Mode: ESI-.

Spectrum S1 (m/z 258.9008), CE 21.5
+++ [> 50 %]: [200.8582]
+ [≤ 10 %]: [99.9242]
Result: Likely inorganic or metal-containing ion. This scan alone may not settle the call. Estimated probability 0.78. RT 2397 s.

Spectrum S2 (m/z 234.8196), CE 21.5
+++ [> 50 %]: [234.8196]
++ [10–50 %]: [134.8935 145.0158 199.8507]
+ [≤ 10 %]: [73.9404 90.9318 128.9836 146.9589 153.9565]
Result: Likely inorganic or metal-containing ion. Estimated probability 0.80. RT 2397 s.

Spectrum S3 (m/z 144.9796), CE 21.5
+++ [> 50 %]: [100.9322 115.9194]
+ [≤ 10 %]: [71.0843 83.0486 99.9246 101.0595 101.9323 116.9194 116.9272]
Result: Likely inorganic or metal-containing ion. Estimated probability 0.80. The spectrum may be mixed. RT 2396 s.

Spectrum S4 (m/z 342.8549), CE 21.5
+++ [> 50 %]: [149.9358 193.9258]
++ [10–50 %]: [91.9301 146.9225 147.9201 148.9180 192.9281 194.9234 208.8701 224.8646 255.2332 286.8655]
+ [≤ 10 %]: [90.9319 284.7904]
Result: Likely inorganic or metal-containing ion. Estimated probability 0.80. RT 2396 s.

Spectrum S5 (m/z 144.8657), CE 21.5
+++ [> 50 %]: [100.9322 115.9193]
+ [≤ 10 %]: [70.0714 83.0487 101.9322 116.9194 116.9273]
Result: Likely inorganic or metal-containing ion. Estimated probability 0.80. The spectrum may be mixed. RT 2397 s.

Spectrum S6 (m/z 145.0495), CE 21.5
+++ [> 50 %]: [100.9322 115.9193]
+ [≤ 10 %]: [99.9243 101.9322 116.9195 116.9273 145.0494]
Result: Likely inorganic or metal-containing ion. Estimated probability 0.80. The spectrum may be mixed. RT 2397 s.

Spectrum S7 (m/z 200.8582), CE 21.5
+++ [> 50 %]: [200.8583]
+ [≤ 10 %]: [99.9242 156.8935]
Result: Likely inorganic or metal-containing ion. This scan alone may not settle the call. Estimated probability 0.78. RT 2397 s.

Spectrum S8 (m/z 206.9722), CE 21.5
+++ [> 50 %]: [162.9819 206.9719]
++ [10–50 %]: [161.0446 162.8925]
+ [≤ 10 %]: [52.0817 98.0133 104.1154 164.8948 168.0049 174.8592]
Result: Likely inorganic or metal-containing ion. Estimated probability 0.80. RT 2397 s.

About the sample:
Organism: Solanum lycopersicum
Mass spectrometer: Thermo Q Exactive Plus Orbitrap
Sample metadata: material: roots; extract: isopropanol/chloroform/methanol lipid extraction; strain: Moneymaker; method: C30 reversed phase, negative mode; treatment: control (no waterlogging); chromatography: Reversed phase; Thermo Accucore C30 (150 x 2.1mm,2.6um)
Study: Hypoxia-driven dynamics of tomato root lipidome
